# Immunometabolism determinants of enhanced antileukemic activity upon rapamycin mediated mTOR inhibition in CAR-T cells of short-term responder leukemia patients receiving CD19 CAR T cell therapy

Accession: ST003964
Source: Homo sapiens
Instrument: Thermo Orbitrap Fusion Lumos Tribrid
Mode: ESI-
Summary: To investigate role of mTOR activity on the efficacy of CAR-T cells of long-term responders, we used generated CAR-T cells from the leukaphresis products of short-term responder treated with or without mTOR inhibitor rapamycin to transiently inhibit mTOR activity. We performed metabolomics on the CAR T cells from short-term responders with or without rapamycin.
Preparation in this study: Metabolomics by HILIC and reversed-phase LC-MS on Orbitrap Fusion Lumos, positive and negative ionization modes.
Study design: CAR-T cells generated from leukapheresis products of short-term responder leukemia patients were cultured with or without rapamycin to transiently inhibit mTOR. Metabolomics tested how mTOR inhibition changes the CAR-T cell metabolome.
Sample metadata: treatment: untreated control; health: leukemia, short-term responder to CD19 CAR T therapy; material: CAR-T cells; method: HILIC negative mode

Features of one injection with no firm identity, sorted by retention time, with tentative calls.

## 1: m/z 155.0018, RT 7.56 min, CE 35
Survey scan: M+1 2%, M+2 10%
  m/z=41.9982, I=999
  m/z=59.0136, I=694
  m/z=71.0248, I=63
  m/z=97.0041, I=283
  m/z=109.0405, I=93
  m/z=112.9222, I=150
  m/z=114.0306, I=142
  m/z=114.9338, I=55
Low-mass fragments fit 59.0136 C2H3O2-.

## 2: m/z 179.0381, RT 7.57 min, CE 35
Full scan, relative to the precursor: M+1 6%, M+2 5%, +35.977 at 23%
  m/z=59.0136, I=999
Ion C6H11O4S-, likely [M-H]- of C6H12O4S; structure open. This scan alone may not settle the call. Estimated probability 0.87.

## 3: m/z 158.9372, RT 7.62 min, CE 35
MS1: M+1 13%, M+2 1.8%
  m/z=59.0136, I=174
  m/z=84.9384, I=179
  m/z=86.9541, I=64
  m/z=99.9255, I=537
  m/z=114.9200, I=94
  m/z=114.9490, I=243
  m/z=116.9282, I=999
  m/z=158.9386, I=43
Reads as inorganic or metal-containing ion. Estimated probability 0.80.

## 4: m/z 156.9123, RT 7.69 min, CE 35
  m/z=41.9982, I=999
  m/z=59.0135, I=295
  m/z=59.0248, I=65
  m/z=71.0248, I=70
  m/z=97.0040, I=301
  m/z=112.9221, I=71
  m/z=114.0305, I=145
No confident match or formula. The spectrum may be mixed.

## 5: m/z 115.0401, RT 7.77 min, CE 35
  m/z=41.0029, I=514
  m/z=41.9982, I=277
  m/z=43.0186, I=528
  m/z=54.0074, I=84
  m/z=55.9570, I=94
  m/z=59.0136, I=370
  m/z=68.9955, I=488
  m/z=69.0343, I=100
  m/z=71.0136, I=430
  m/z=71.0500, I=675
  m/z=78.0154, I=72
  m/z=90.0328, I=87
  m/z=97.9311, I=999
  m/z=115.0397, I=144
Mass differences fit CO2 to 71.0500. Peaks explained: 71.0500 C4H7O-, 43.0186 C2H3O-, 41.0029 C2HO-. Composition C5H7O3-; not identified further. Estimated probability 0.98. The spectrum may be mixed.

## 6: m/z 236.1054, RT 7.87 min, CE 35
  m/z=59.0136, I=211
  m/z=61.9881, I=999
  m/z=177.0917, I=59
Low-mass fragments fit 59.0136 C2H3O2-. Formula candidates: C9H19NO4P- (score 0.19, explains 82%). The spectrum may be mixed.

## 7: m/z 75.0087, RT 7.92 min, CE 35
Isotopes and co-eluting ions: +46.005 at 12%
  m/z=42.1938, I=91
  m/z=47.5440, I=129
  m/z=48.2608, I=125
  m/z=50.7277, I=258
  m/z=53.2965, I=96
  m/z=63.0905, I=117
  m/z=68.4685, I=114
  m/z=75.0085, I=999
Composition C2H3O3-; not identified further. This scan alone may not settle the call.

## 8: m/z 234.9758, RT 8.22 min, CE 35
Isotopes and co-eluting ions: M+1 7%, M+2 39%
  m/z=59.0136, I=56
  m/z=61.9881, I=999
Low-mass fragments fit 59.0136 C2H3O2-. Formula candidates: C6H4ClN2O6- (score 0.25, explains 77%).
